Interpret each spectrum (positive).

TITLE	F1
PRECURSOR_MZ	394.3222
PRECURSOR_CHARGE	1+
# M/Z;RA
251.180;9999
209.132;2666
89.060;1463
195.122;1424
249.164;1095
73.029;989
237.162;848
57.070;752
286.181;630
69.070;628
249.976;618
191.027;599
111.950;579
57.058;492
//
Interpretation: Fragments with one fitting formula: 89.060 C4H9O2+, 73.029 C3H5O2+, 69.070 C5H9+, 57.070 C4H9+. Formula candidates: C26H40N3+ 0.09. RT = 6.4 min

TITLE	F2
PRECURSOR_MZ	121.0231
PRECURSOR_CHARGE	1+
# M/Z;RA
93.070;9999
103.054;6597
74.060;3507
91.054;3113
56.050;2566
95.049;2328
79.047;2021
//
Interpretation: Unknown. RT = 6.5 min

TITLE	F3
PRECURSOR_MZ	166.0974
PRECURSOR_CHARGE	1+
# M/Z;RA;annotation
150.066;9999;C7H8N3O+ (CH4 lost)
126.066;2412;C5H8N3O+ (C3H4 lost)
125.082;1315;
59.061;587;C2H7N2+
117.960;461;
151.070;459;
104.952;439;
127.050;418;
127.968;398;
127.061;342;
118.967;335;
109.040;255;
125.972;191;
84.045;173;
125.072;168;
85.040;163;
102.956;156;
124.087;152;
//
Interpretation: Ion formula probably C8H12N3O+. RT = 6.4 min

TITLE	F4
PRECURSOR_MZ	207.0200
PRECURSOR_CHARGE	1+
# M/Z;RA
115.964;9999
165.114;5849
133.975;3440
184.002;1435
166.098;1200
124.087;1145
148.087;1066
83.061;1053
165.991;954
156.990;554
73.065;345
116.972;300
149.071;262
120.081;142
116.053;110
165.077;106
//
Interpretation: Not annotated. RT = 6.4 min

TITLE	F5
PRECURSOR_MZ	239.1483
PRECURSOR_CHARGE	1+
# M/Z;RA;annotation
89.060;9999;C4H9O2+ (*CCOCCO)
195.123;1297;C8H19O5+ (C2H4O lost)
133.086;1282;C6H13O3+ (*CCOCCOCCO)
73.029;1092;C3H5O2+
156.852;688;
53.953;624;
//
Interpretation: Likely pentaethylene glycol, OCCOCCOCCOCCOCCO (C10H22O6, [M+H]+). RT = 6.7 min.
Candidates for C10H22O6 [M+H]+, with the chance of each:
- pentaethylene glycol, OCCOCCOCCOCCOCCO, p=0.86
- not listed, p=0.14

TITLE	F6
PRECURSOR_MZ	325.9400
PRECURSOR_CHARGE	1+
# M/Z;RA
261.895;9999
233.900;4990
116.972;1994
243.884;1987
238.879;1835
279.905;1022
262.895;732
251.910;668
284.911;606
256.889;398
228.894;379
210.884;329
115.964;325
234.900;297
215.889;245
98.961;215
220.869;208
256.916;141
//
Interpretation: Likely inorganic or metal-containing ion. RT = 6.4 min

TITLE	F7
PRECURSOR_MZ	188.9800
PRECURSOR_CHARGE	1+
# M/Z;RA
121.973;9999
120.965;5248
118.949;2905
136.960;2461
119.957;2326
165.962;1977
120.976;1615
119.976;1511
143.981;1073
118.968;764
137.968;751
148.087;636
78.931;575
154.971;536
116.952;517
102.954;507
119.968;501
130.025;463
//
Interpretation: Likely inorganic or metal-containing ion. RT = 6.5 min

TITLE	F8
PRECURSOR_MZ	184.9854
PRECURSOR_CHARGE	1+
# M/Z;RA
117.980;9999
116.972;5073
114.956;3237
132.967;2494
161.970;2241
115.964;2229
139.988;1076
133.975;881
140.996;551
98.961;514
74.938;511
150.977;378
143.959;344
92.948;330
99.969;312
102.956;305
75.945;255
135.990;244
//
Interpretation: Likely inorganic or metal-containing ion. RT = 6.4 min

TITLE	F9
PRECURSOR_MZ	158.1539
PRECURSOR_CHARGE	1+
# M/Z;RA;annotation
158.154;9999;C9H20NO+ precursor
100.076;3437;C5H10NO+ (C4H10 lost)
102.091;3376;C5H12NO+ (C4H8 lost)
72.081;3361;C4H10N+ (C5H10O lost)
112.112;2776;C7H14N+ (C2H6O lost)
99.081;2357;C6H11O+ (C3H9N lost)
86.097;1308;C5H12N+ (C4H8O lost)
60.045;848;C2H6NO+ (C7H14 lost)
118.086;836;
116.046;810;
57.070;628;C4H9+
58.066;621;C3H8N+
69.070;518;C5H9+ (C4H11NO lost)
117.960;515;
116.107;507;C6H14NO+ (C3H6 lost)
101.060;505;
99.092;434;
70.065;429;C4H8N+ (C5H12O lost)
//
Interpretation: C9H20NO+; most likely C9H19NO as [M+H]+. No structure assigned. RT = 6.7 min

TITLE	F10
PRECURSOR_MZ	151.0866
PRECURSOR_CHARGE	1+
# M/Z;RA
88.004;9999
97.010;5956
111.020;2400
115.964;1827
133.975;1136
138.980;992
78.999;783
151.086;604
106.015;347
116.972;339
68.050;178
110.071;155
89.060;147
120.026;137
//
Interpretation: Ion formula probably C8H11N2O+. Much of the strong signal is not assigned to this ion. RT = 6.4 min

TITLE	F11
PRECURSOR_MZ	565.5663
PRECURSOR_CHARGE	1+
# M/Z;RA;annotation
282.278;9999;C18H36NO+
310.309;8476;C20H40NO+
281.294;2793;C18H37N2+
309.326;2595;C20H41N2+
299.305;2169;C18H39N2O+
327.338;1857;C20H43N2O+
311.314;1390;
565.568;640;C36H73N2O2+ precursor
283.283;520;
285.900;319;
255.164;300;
153.100;299;
155.825;292;
174.943;278;
62.028;238;
//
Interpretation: [M+H]+ of C36H72N2O2; probably N-[2-(hexadecanoylamino)ethyl]octadecanamide, CCCCCCCCCCCCCCCCCC(=O)NCCNC(=O)CCCCCCCCCCCCCCC or a near isomer. RT = 6.7 min.
Candidates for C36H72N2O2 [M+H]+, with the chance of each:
- N-[2-(hexadecanoylamino)ethyl]octadecanamide, CCCCCCCCCCCCCCCCCC(=O)NCCNC(=O)CCCCCCCCCCCCCCC, p=0.73
- not listed, p=0.27

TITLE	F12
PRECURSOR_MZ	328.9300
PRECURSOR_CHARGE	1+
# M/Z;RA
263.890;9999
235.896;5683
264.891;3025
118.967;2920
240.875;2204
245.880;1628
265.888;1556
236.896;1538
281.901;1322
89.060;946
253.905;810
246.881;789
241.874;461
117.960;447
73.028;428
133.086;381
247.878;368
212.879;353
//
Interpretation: Likely inorganic or metal-containing ion. RT = 6.4 min

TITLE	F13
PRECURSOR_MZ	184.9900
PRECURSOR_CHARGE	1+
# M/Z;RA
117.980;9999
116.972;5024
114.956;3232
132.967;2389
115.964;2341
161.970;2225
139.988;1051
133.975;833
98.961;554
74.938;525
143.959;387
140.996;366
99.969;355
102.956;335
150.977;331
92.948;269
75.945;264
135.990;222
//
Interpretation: Likely inorganic or metal-containing ion. RT = 6.6 min

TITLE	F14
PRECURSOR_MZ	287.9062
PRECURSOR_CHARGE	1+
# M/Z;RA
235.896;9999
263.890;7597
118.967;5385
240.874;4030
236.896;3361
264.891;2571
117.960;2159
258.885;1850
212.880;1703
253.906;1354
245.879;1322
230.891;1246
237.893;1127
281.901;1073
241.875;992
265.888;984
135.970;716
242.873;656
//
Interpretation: Likely inorganic or metal-containing ion. RT = 6.4 min

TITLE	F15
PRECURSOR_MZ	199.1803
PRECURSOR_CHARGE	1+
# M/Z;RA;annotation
74.097;9999;C4H12N+
100.076;3813;C5H10NO+ (C6H13N lost)
199.181;3618;C11H23N2O+ precursor
139.087;1966;
170.177;1351;
158.155;962;C9H20NO+ (C2H3N lost)
111.092;884;C6H11N2+ (C5H12O lost)
141.140;553;
172.075;535;
132.990;505;
83.086;363;
//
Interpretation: C11H23N2O+; most likely C11H22N2O as [M+H]+. No structure assigned. RT = 6.6 min.
Candidates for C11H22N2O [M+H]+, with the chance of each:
- 3-cyclohexyl-1,1-diethylurea, CCN(CC)C(=O)NC1CCCCC1, p=0.36
- not listed, p=0.64

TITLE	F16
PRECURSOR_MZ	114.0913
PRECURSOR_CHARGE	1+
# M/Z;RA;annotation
114.091;9999;C6H12NO+ precursor
90.001;1116;
99.006;1035;
58.066;847;C3H8N+ (C3H4O lost)
72.081;846;C4H10N+ (C2H2O lost)
91.001;832;
79.055;569;C6H7+ (H2O + NH3 lost)
100.006;554;
96.081;554;C6H10N+ (H2O lost)
69.070;413;C5H9+ (CH3NO lost)
70.066;384;C4H8N+ (C2H4O lost)
86.060;291;C4H8NO+ (C2H4 lost)
72.045;289;C3H6NO+ (C3H6 lost)
74.097;224;
55.055;203;C4H7+ (C2H5NO lost)
96.044;117;
71.086;113;C5H11+ (HNCO lost)
86.096;108;C5H12N+ (CO lost)
//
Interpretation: C6H12NO+; most likely C6H11NO as [M+H]+. No structure assigned. RT = 6.7 min.
Candidates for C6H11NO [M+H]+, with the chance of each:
- Caprolactam, OC1=NCCCCC1, p=0.10
- 3-iminohexan-2-one, CCCC(=N)C(C)=O, p=0.07
- not listed, p=0.83

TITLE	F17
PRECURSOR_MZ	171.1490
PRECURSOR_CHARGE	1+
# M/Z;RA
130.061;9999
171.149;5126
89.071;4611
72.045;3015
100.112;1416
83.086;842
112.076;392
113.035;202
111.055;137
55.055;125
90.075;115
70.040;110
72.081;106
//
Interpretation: C9H19N2O+; most likely C9H18N2O as [M+H]+. No structure assigned. RT = 6.8 min

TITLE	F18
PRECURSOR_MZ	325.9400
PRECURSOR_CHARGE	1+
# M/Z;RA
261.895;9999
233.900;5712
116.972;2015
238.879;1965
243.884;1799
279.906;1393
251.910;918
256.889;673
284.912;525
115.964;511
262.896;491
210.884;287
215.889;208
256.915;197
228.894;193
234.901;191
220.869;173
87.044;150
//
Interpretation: Likely inorganic or metal-containing ion. RT = 6.9 min

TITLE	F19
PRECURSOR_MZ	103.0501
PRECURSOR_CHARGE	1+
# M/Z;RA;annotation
60.045;9999;C2H6NO+ (HNCO lost)
61.040;4189;
58.066;1831;
87.044;1202;
59.061;494;C2H7N2+ (CO2 lost)
86.061;452;
62.930;425;
74.097;417;
103.051;176;C3H7N2O2+ precursor
69.034;169;
56.050;119;
57.045;109;
//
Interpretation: Likely Acetylurea, CC(=O)NC(N)=O (C3H6N2O2, [M+H]+). RT = 6.9 min.
Candidates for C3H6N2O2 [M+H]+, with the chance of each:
- Acetylurea, CC(=O)NC(N)=O, p=0.80
- not listed, p=0.20

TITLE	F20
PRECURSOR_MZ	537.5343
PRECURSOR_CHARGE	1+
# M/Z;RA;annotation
282.278;9999;C18H36NO+
281.295;2766;C18H37N2+
299.305;2306;C18H39N2O+
283.281;716;
537.536;601;C34H69N2O2+ precursor
197.813;170;
57.070;167;
//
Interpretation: [M+H]+ of C34H68N2O2; a weak lead is N-[2-(hexadecanoylamino)ethyl]hexadecanamide, CCCCCCCCCCCCCCCC(=O)NCCNC(=O)CCCCCCCCCCCCCCC or something close to it. RT = 6.7 min.
Candidates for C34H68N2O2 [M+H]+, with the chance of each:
- N-[2-(hexadecanoylamino)ethyl]hexadecanamide, CCCCCCCCCCCCCCCC(=O)NCCNC(=O)CCCCCCCCCCCCCCC, p=0.68
- not listed, p=0.32

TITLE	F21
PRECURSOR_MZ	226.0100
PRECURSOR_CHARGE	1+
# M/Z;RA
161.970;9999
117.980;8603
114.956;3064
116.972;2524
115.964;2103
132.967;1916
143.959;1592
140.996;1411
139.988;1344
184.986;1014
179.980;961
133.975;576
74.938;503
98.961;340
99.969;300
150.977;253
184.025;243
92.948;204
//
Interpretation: Likely inorganic or metal-containing ion. RT = 6.7 min

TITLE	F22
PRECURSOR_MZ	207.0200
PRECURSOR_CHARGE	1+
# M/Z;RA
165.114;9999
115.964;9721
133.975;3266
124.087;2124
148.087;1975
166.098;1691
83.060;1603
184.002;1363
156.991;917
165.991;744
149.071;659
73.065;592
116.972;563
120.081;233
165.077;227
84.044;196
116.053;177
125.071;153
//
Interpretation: No confident match or formula. RT = 6.8 min

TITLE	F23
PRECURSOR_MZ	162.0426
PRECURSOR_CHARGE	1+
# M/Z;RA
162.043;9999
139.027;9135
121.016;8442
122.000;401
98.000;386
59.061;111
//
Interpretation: Reads as calcium adduct ion (CaC2H10N4O2+). RT = 6.9 min

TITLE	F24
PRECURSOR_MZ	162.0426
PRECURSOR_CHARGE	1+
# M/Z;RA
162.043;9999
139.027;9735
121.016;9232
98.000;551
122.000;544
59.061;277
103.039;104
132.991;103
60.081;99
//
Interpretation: Reads as calcium adduct ion (CaC2H10N4O2+). RT = 6.5 min

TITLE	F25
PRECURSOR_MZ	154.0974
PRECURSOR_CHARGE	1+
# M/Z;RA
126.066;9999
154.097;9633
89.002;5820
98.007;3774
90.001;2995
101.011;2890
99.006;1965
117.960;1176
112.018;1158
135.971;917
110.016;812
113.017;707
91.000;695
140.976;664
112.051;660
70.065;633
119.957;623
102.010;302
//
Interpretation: C7H12N3O+; most likely C7H11N3O as [M+H]+. No structure assigned. Much of the strong signal is not assigned to this ion. RT = 6.5 min

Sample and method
Source given for the study: environmental samples
Mass spectrometer: Q Exactive
Preparation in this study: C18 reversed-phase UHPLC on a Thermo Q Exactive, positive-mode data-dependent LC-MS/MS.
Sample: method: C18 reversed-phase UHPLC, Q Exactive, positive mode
Data set: EMP 500 Metabolomics
